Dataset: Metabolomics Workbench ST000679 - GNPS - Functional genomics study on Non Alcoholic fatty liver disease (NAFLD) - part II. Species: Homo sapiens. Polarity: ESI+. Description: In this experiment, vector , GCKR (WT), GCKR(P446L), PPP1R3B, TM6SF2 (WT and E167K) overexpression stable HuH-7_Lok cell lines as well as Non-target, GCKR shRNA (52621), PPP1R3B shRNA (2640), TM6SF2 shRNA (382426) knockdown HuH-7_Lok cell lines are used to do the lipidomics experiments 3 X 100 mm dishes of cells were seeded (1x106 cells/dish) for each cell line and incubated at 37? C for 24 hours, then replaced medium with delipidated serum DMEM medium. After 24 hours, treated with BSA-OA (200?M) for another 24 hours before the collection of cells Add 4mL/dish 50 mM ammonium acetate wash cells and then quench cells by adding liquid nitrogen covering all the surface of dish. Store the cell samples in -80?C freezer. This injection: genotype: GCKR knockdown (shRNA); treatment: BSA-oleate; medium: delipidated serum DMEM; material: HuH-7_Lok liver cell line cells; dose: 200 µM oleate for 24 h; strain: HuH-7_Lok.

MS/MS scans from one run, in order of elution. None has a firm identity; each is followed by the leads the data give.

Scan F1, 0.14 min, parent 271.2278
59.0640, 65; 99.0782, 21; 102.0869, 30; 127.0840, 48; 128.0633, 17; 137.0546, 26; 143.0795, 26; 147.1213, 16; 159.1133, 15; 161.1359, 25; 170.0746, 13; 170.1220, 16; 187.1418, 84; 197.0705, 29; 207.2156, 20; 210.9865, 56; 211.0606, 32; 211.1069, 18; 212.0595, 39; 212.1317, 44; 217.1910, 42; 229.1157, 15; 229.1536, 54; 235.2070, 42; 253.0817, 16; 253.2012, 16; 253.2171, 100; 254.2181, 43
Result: Best ion formula, uncertain: C16H31O3+.

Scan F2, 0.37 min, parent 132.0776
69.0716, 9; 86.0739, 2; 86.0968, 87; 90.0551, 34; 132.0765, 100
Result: The ion is C4H10N3O2+.

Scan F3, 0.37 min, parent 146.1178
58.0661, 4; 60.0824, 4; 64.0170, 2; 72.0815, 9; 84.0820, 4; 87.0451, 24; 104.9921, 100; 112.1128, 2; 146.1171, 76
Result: The ion is C7H16NO2+.

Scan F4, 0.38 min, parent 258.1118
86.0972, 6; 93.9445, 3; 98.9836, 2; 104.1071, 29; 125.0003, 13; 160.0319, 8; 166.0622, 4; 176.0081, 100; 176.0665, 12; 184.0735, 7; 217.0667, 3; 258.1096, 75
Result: The ion is C8H21NO6P+.

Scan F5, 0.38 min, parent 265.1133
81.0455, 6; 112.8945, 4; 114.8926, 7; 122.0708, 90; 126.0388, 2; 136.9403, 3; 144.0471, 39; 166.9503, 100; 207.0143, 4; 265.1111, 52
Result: The ion is C12H17N4OS+. Class: Diazines.
Fragment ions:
  81.0455 C4H5N2+
  122.0708 C6H8N3+
  144.0471 C6H10NOS+
  265.1111 precursor

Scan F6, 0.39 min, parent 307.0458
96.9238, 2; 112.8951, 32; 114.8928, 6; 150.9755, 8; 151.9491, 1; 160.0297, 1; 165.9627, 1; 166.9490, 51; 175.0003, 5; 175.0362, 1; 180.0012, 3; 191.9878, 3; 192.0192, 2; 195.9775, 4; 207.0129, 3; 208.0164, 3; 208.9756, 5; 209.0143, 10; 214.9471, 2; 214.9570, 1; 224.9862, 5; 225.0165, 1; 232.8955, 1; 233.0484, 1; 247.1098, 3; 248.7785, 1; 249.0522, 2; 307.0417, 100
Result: Reads as inorganic or metal-containing ion.

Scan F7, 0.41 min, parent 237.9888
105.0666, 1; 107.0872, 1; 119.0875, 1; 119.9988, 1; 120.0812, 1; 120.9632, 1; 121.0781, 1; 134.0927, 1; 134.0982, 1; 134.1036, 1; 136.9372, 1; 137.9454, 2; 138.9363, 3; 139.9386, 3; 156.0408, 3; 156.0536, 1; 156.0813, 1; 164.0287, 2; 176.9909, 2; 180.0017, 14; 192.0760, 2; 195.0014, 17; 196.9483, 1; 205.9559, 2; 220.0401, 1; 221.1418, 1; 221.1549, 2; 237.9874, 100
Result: No formula scored well. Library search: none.

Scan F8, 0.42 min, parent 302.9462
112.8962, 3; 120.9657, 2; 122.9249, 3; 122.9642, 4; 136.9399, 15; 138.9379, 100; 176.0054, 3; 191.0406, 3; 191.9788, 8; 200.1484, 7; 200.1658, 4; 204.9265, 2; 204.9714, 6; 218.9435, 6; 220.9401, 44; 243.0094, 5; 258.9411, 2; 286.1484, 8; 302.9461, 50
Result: Reads as inorganic or metal-containing ion.

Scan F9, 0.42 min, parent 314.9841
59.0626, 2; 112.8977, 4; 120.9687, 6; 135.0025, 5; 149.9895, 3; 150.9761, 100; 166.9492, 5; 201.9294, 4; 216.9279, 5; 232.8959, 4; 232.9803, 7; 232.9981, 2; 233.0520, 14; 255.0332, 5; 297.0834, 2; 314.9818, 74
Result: Reads as inorganic or metal-containing ion.

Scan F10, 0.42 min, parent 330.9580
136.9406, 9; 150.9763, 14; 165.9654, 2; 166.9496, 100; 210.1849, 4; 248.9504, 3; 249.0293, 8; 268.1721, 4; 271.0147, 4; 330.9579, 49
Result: Reads as inorganic or metal-containing ion.

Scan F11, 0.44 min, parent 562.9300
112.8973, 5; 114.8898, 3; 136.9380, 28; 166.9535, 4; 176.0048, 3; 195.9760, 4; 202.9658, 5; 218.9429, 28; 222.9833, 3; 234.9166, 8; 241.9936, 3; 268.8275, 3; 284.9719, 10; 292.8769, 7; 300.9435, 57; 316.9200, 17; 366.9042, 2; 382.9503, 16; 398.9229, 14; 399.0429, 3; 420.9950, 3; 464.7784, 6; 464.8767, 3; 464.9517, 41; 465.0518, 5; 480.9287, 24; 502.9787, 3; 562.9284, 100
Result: Reads as inorganic or metal-containing ion.

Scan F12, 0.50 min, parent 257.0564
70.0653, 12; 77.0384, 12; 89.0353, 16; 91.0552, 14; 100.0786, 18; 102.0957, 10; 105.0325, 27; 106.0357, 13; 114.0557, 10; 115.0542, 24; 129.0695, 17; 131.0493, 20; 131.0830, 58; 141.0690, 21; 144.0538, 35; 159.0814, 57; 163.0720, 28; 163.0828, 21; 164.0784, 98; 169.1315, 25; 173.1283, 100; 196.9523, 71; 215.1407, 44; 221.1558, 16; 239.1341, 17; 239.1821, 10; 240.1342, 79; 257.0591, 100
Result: Low-mass fragments fit 129.0695 C10H9+, 115.0542 C9H7+, 91.0552 C7H7+, 77.0384 C6H5+. No formula scored well. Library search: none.

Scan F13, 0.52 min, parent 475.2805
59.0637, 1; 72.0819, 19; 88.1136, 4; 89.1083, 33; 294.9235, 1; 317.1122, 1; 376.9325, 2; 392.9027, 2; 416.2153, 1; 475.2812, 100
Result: Low-mass fragments fit 89.1083 C4H13N2+, 72.0819 C4H10N+. Ranked ion formulas (unconfirmed): C26H39N2O6+, score 0.09. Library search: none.

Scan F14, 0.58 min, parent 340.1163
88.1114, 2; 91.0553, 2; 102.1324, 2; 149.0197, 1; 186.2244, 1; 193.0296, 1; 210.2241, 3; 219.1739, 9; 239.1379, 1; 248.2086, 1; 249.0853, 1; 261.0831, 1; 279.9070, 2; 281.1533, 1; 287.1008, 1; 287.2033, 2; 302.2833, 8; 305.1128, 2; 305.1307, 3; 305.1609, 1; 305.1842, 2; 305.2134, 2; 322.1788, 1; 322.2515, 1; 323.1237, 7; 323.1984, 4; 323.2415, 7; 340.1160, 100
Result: Low-mass fragments fit 91.0553 C7H7+, 88.1114 C5H14N+. No formula scored well. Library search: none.

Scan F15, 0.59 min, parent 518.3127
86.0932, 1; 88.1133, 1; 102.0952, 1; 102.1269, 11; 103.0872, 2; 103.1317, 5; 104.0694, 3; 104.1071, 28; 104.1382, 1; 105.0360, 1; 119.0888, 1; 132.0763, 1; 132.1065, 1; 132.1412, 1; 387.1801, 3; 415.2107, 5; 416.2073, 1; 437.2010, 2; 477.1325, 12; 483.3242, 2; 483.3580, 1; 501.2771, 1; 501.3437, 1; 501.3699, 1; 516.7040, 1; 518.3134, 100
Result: Low-mass fragments fit 104.1071 C5H14NO+, 104.0694 C4H10NO2+, 103.0872 C4H11N2O+, 102.1269 C6H16N+. No formula scored well. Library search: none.

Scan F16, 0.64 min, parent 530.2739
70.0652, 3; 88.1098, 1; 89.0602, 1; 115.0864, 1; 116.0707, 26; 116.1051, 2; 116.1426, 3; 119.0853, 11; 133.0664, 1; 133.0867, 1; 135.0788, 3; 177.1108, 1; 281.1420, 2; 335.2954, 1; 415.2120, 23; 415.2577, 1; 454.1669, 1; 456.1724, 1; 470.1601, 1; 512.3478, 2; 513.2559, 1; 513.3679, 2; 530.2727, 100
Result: Low-mass fragments fit 119.0853 C9H11+, 116.1426 C7H18N+, 116.0707 C5H10NO2+, 70.0652 C4H8N+. No formula scored well. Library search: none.

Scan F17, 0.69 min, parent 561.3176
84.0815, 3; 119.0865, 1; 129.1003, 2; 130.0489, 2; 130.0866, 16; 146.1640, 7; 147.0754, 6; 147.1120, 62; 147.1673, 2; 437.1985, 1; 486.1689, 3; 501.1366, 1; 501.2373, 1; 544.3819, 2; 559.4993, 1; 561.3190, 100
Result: Low-mass fragments fit 147.1120 C6H15N2O2+, 147.0754 C5H11N2O3+, 146.1640 C7H20N3+, 84.0815 C5H10N+. No formula scored well. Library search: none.

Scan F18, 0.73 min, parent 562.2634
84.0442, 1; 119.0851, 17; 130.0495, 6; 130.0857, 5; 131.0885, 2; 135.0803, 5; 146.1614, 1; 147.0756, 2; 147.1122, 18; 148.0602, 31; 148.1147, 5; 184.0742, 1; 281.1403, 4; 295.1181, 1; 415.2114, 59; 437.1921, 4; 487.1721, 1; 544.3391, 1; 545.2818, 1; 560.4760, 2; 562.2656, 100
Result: Low-mass fragments fit 147.1122 C6H15N2O2+, 130.0495 C5H8NO3+, 119.0851 C9H11+. No formula scored well. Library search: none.

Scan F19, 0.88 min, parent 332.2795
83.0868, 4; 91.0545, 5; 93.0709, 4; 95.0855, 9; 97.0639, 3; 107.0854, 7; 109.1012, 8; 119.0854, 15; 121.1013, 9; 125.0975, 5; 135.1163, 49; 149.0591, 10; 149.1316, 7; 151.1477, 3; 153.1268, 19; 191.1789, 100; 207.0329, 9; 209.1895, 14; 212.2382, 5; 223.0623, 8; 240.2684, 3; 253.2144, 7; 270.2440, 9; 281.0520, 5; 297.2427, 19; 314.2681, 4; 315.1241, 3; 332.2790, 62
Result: Likely formula C18H34O4 ([M+NH4]+, ion C18H38NO4+).
